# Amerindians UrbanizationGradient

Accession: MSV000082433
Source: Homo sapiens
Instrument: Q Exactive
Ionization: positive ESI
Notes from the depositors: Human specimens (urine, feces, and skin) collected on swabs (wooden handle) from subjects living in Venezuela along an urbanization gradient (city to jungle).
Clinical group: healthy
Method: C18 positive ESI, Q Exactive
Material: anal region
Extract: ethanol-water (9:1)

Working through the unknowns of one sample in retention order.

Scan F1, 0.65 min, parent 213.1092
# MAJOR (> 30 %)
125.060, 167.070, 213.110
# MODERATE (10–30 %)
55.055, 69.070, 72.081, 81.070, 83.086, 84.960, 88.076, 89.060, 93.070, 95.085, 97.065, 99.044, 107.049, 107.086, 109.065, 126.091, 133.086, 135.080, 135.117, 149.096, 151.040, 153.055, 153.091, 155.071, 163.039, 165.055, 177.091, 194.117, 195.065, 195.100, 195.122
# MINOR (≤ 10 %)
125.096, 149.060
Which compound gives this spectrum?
Best ion formula, uncertain: C9H18NaO4+. The call may need more than this one scan.
Assigned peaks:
- 55.055 C4H7+ (loss of C5H11NaO4)
- 69.070 C5H9+ (loss of C4H9NaO4)
- 81.070 C6H9+ (loss of C3H9NaO4)
- 83.086 C6H11+ (loss of C3H7NaO4)
- 89.060 C4H9O2+ (loss of C5H9NaO2)
- 93.070 C7H9+ (loss of C2H9NaO4)
- 95.085 C7H11+ (loss of C2H7NaO4)
- 97.065 C6H9O+ (loss of C3H9NaO3)
- 99.044 C5H7O2+ (loss of C4H11NaO2)
- 107.049 C7H7O+ (loss of C2H11NaO3)
- 107.086 C8H11+ (loss of CH7NaO4)
- 109.065 C7H9O+ (loss of C2H9NaO3)
- 125.060 C7H9O2+ (loss of C2H9NaO2)
- 125.096 C8H13O+ (loss of CH5NaO3)
- 133.086 C6H13O3+ (loss of C3H5NaO)
- 135.080 C9H11O+ (loss of H7NaO3)
- 153.091 C9H13O2+ (loss of H5NaO2)
- 195.100 C9H16NaO3+ (loss of H2O)
- 213.110 precursor

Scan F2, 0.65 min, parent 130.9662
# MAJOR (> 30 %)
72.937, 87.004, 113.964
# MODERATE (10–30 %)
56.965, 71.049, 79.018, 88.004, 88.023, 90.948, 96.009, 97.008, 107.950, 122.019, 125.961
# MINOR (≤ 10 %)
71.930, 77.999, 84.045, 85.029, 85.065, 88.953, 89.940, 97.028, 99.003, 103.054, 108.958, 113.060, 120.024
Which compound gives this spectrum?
Probably not a sample metabolite as such: iron adduct ion, FeC2H5NO2+.

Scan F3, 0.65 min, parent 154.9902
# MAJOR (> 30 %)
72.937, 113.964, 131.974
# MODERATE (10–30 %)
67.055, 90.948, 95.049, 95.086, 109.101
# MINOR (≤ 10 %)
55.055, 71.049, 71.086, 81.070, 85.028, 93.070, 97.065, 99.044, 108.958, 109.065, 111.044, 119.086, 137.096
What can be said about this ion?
Probably not a sample metabolite as such: iron adduct ion, FeC4H7N2O+.

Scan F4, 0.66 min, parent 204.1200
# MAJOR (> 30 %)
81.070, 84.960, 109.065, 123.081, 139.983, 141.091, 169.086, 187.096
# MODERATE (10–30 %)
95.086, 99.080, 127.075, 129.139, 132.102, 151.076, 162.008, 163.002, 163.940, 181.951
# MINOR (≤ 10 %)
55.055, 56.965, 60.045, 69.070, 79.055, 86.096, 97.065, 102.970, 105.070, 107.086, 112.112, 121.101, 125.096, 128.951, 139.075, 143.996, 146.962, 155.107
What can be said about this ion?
Best ion formula, uncertain: C7H19NNaO4+. Another ion of the same compound would help confirm this.

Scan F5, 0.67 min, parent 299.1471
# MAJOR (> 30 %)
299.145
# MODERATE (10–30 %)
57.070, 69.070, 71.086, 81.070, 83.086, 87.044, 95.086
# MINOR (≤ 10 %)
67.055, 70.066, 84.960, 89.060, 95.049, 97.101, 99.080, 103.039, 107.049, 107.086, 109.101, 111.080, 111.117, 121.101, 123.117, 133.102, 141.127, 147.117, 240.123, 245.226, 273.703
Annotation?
Fragments with one fitting formula: 147.117 C11H15+, 133.102 C10H13+, 123.117 C9H15+, 121.101 C9H13+, 111.117 C8H15+, 109.101 C8H13+, 107.086 C8H11+, 103.039 C4H7O3+, 97.101 C7H13+, 95.086 C7H11+, 89.060 C4H9O2+, 87.044 C4H7O2+, 83.086 C6H11+, 81.070 C6H9+, 71.086 C5H11+, 70.066 C4H8N+, 69.070 C5H9+, 67.055 C5H7+, 57.070 C4H9+. Possible markers: 89.060 (polyethylene glycol unit), 70.066 (proline immonium). No confident formula. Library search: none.

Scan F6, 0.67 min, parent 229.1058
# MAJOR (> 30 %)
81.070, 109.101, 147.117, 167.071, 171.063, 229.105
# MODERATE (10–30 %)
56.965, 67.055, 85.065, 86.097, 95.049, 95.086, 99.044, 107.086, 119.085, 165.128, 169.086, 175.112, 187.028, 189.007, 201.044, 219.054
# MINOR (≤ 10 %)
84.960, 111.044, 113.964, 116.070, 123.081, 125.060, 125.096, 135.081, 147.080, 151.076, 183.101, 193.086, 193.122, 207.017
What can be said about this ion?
Losses from the precursor: 2 H2O to 193.086, CH2O2 to 183.101, C2H4O2 to 169.086. Fragments with one fitting formula: 135.081 C9H11O+, 125.096 C8H13O+, 125.060 C7H9O2+, 123.081 C8H11O+, 119.085 C9H11+, 109.101 C8H13+, 107.086 C8H11+, 95.086 C7H11+, 86.097 C5H12N+, 85.065 C5H9O+, 81.070 C6H9+, 67.055 C5H7+. Possible markers: 86.097 (leucine or isoleucine immonium). No confident formula. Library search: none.

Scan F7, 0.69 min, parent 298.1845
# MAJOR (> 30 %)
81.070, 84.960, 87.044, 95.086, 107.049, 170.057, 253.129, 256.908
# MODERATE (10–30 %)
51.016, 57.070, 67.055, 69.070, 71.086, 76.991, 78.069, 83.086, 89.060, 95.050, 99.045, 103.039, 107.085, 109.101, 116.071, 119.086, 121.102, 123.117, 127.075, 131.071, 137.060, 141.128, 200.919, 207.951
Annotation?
Best ion formula, uncertain: C15H25N2O4+. The selected precursor is its M+1 isotope peak.

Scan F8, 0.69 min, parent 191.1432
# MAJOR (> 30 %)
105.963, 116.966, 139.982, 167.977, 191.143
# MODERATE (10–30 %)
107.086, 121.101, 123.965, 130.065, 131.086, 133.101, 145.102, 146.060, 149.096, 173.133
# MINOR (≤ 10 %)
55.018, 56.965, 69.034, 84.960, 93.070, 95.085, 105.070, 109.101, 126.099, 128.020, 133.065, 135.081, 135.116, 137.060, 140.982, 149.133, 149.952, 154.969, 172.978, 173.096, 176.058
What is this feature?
Composition C13H19O+; not identified further. This scan alone may not settle the call. Much of the strong signal is not assigned to this ion.
